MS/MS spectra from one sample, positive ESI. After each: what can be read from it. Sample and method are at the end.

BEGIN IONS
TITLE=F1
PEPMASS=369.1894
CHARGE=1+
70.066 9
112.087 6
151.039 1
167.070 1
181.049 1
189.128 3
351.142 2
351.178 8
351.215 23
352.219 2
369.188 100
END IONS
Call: Fragments with one fitting formula: 112.087 C5H10N3+, 70.066 C4H8N+. Often a marker: 70.066 (proline immonium); isomers are possible. RT = 2.6 min

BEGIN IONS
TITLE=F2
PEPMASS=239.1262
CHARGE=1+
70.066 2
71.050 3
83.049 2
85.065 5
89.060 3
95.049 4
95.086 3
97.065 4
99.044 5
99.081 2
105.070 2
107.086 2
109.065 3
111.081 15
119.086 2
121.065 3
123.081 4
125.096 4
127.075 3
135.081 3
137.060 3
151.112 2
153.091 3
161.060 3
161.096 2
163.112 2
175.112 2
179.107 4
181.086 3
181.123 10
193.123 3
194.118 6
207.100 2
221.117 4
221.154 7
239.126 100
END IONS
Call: Losses from the precursor: H2O to 221.117, CH4O to 207.100. Fragments with one fitting formula: 151.112 C10H15O+, 135.081 C9H11O+, 127.075 C7H11O2+, 123.081 C8H11O+, 121.065 C8H9O+, 119.086 C9H11+, 111.081 C7H11O+, 109.065 C7H9O+, 107.086 C8H11+, 105.070 C8H9+, 99.081 C6H11O+, 99.044 C5H7O2+, 97.065 C6H9O+, 95.086 C7H11+, 95.049 C6H7O+, 89.060 C4H9O2+, 85.065 C5H9O+, 83.049 C5H7O+, 71.050 C4H7O+, 70.066 C4H8N+. Often a marker: 89.060 (polyethylene glycol unit); isomers are possible. RT = 2.6 min

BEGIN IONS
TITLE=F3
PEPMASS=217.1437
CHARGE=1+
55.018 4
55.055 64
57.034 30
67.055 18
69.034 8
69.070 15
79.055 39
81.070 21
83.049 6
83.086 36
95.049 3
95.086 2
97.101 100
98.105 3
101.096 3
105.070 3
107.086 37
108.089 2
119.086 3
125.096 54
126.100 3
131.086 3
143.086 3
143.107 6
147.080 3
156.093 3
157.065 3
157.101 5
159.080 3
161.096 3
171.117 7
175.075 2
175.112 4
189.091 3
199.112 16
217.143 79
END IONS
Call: A weak lead: MG 8:0;O, C11H22O5, [M+H-H2O]+. Confidence 0.62. RT = 2.6 min.
Assigned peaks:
  217.143 = C11H21O4+ (precursor)
  143.107 = C8H15O2+ loss of C3H6O2
  107.086 = C8H11+ loss of C3H10O4
  97.101 = C7H13+ loss of C4H8O4
  83.086 = C6H11+ loss of C5H10O4
  83.049 = C5H7O+ loss of C6H14O3
  81.070 = C6H9+ loss of C5H12O4
  79.055 = C6H7+ loss of C5H14O4
  69.070 = C5H9+ loss of C6H12O4
  69.034 = C4H5O+ loss of C7H16O3
  67.055 = C5H7+ loss of C6H14O4
  57.034 = C3H5O+ loss of C8H16O3
  55.055 = C4H7+ loss of C7H14O4
  55.018 = C3H3O+ loss of C8H18O3

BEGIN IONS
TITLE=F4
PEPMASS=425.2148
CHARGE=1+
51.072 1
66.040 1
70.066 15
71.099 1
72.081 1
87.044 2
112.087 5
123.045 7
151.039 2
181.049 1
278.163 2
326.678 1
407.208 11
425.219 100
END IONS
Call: Fragments with one fitting formula: 123.045 C7H7O2+, 112.087 C5H10N3+, 87.044 C4H7O2+, 72.081 C4H10N+, 70.066 C4H8N+. Often a marker: 70.066 (proline immonium); isomers are possible. RT = 2.6 min

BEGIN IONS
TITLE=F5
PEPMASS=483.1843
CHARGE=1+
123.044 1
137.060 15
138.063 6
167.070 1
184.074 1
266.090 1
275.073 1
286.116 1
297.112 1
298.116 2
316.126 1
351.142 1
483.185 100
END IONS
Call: Tentatively CC(CCc1ccc(O)cc1)OC1OC(COC2OCC(O)(CO)C2O)C(O)C(O)C1O or a related isomer (C21H32O11, [M+Na]+). Another ion of the same compound would help confirm this. Confidence 0.67. RT = 2.6 min.
Assigned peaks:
  483.185 = C21H32NaO11+ (precursor)
  351.142 = C16H24NaO7+ loss of C5H8O4
  297.112 = C18H17O4+ loss of C3H15NaO7
  275.073 = C9H16NaO8+
  167.070 = C9H11O3+
  137.060 = C8H9O2+
  123.044 = C7H7O2+

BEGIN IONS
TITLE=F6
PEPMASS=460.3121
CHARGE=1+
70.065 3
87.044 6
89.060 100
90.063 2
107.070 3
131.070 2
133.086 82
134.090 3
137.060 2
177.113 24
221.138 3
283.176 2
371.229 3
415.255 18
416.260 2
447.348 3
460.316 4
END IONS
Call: Tentatively PEG-10EO, CCOCCOCCOCCOCCOCCOCCOCCOCCOCCO (C20H42O10, [M+NH4]+). Confidence 0.55. RT = 2.6 min.
Ranked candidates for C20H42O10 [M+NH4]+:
  55% PEG-10EO, CCOCCOCCOCCOCCOCCOCCOCCOCCOCCO
  45% none of these
Assigned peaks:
  460.316 = C20H46NO10+ (precursor)
  415.255 = C18H39O10+ loss of C2H7N
  177.113 = C8H17O4+
  133.086 = C6H13O3+
  89.060 = C4H9O2+
  87.044 = C4H7O2+

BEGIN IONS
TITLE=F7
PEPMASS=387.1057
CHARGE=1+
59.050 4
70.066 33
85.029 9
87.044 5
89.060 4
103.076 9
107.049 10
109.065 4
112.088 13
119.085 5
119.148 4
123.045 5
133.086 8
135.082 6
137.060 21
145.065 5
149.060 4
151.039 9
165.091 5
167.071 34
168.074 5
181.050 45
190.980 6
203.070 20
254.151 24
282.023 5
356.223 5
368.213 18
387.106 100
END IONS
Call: Fragments with one fitting formula: 167.071 C9H11O3+, 133.086 C6H13O3+, 123.045 C7H7O2+, 119.085 C9H11+, 109.065 C7H9O+, 107.049 C7H7O+, 103.076 C5H11O2+, 89.060 C4H9O2+, 87.044 C4H7O2+, 85.029 C4H5O2+, 70.066 C4H8N+, 59.050 C3H7O+. Often a marker: 133.086 (polyethylene glycol unit), 70.066 (proline immonium); isomers are possible. RT = 2.6 min

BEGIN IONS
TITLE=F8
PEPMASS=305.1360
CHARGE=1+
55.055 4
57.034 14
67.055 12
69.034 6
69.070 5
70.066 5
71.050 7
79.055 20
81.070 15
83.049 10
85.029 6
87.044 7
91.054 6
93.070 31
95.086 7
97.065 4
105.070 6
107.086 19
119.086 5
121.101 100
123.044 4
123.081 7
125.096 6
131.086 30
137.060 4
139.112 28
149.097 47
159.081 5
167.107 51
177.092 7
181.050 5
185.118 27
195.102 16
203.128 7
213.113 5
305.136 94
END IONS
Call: Tentative composition C15H22NaO5+. Another ion of the same compound would help confirm this. Confidence 0.83. RT = 2.6 min.
Assigned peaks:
  305.136 = C15H22NaO5+ (precursor)
  213.113 = C11H17O4+ loss of C4H5NaO
  203.128 = C10H19O4+ loss of C5H3NaO
  195.102 = C11H15O3+ loss of C4H7NaO2
  185.118 = C10H17O3+ loss of C5H5NaO2
  181.050 = C9H9O4+ loss of C6H13NaO
  177.092 = C11H13O2+ loss of C4H9NaO3
  167.107 = C10H15O2+ loss of C5H7NaO3
  159.081 = C11H11O+ loss of C4H11NaO4
  149.097 = C10H13O+ loss of C5H9NaO4
  139.112 = C9H15O+ loss of C6H7NaO4
  137.060 = C8H9O2+ loss of C7H13NaO3
  131.086 = C10H11+ loss of C5H11NaO5
  123.081 = C8H11O+ loss of C7H11NaO4
  123.044 = C7H7O2+ loss of C8H15NaO3
  119.086 = C9H11+ loss of C6H11NaO5
  107.086 = C8H11+ loss of C7H11NaO5
  105.070 = C8H9+
  95.086 = C7H11+
  93.070 = C7H9+
  91.054 = C7H7+
  87.044 = C4H7O2+
  85.029 = C4H5O2+
  83.049 = C5H7O+
  81.070 = C6H9+
  79.055 = C6H7+
  71.050 = C4H7O+
  69.070 = C5H9+
  69.034 = C4H5O+
  67.055 = C5H7+
  57.034 = C3H5O+
  55.055 = C4H7+

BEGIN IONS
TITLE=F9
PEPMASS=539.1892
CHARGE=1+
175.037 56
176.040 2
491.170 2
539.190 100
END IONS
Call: Tentative composition C27H32NaO10+. Confidence 0.67. RT = 2.6 min.
Ranked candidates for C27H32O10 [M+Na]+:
  29% COc1cc(C(O)C(CO)Oc2ccc(C(O)C(CO)c3ccc(O)c(OC)c3)cc2OC)ccc1O
  71% none of these
Assigned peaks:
  539.190 = C27H32NaO10+ (precursor)
  175.037 = C8H8NaO3+

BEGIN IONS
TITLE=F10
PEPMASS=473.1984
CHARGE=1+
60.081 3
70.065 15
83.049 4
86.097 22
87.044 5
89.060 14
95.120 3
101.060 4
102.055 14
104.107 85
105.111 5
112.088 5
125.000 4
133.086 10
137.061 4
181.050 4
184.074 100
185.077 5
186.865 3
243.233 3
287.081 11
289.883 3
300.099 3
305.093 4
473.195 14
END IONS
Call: Fragments with one fitting formula: 133.086 C6H13O3+, 104.107 C5H14NO+, 102.055 C4H8NO2+, 89.060 C4H9O2+, 86.097 C5H12N+, 70.065 C4H8N+. Often a marker: 104.107 (choline); isomers are possible. RT = 2.7 min

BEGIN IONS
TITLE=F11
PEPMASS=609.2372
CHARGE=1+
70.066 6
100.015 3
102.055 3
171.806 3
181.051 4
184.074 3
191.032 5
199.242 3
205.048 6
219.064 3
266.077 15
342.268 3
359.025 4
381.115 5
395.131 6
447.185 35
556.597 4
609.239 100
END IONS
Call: Losses from the precursor: C6H10O5 to 447.185. Fragments with one fitting formula: 102.055 C4H8NO2+, 70.066 C4H8N+. Often a marker: 70.066 (proline immonium); isomers are possible. RT = 2.7 min

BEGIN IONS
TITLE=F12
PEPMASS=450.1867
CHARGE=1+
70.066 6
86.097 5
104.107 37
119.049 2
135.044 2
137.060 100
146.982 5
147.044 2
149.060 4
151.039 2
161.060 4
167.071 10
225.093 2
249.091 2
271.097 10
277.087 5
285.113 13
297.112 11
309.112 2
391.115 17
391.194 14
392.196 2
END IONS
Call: Likely the lipid LPC 9:1;O2 (C17H34NO9P, [M+Na]+). Confidence 0.84. RT = 2.7 min.
Assigned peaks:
  297.112 = C14H20NO4P+•
  167.071 = C9H11O3+
  161.060 = C10H9O2+
  149.060 = C9H9O2+
  146.982 = C2H5NaO4P+
  137.060 = C8H9O2+
  104.107 = C5H14NO+
  86.097 = C5H12N+
  70.066 = C4H8N+

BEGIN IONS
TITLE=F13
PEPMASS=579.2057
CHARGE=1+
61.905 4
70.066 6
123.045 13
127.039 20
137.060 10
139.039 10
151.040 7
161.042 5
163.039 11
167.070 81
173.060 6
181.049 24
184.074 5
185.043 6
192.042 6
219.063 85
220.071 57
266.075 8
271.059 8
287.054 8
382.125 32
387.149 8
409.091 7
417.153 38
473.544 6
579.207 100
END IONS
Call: Tentative composition C26H36NaO13+. Confidence 0.52. RT = 2.7 min.
Assigned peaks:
  579.207 = C26H36NaO13+ (precursor)
  417.153 = C20H26NaO8+ loss of C6H10O5
  382.125 = C16H23NaO9+•
  287.054 = C13H12NaO6+
  271.059 = C13H12NaO5+
  220.071 = C10H13NaO4+•
  219.063 = C10H12NaO4+
  185.043 = C6H10NaO5+
  181.049 = C9H9O4+
  173.060 = C11H9O2+
  167.070 = C9H11O3+
  163.039 = C9H7O3+
  161.042 = C4H10NaO5+
  151.040 = C8H7O3+
  139.039 = C7H7O3+
  137.060 = C8H9O2+
  127.039 = C6H7O3+
  123.045 = C7H7O2+

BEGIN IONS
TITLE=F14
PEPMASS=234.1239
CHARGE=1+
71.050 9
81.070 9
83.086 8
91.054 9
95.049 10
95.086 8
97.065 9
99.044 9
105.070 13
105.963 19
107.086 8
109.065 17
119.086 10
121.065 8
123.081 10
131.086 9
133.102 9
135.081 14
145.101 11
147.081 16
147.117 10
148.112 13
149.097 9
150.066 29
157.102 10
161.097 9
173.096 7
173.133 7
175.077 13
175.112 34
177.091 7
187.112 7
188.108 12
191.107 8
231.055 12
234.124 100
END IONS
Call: Fragments with one fitting formula: 173.133 C13H17+, 157.102 C12H13+, 149.097 C10H13O+, 148.112 C10H14N+, 145.101 C11H13+, 135.081 C9H11O+, 133.102 C10H13+, 131.086 C10H11+, 123.081 C8H11O+, 121.065 C8H9O+, 119.086 C9H11+, 109.065 C7H9O+, 107.086 C8H11+, 105.070 C8H9+, 99.044 C5H7O2+, 97.065 C6H9O+, 95.086 C7H11+, 95.049 C6H7O+, 91.054 C7H7+, 83.086 C6H11+, 81.070 C6H9+, 71.050 C4H7O+. Often a marker: 91.054 (benzyl or tropylium); isomers are possible. RT = 2.7 min

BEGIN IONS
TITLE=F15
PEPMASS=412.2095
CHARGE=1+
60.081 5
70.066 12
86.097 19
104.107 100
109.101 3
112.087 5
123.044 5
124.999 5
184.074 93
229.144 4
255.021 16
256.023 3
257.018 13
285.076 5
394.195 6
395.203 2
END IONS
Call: A weak lead: LPC 9:1;O, C17H34NO8P, [M+H]+. Confidence 0.74. RT = 2.7 min.
Assigned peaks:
  229.144 = C12H21O4+ loss of C5H14NO4P
  184.074 = C5H15NO4P+
  124.999 = C2H6O4P+
  123.044 = C7H7O2+
  104.107 = C5H14NO+
  86.097 = C5H12N+
  70.066 = C4H8N+
  60.081 = C3H10N+

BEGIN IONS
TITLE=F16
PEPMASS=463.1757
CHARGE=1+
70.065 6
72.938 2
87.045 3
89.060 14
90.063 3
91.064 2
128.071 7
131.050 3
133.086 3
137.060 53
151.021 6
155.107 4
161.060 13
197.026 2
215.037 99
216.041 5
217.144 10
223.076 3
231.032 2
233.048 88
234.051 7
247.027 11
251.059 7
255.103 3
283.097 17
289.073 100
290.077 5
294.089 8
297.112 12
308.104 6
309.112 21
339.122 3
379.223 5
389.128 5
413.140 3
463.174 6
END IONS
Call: Fragments with one fitting formula: 128.071 C6H10NO2+, 89.060 C4H9O2+, 70.065 C4H8N+. RT = 2.7 min

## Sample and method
Mass spectrometer: Q Exactive
Sample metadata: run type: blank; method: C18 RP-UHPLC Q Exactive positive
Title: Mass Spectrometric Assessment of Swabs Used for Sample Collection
Tags: Swab, metabolomics, GNPS, feces
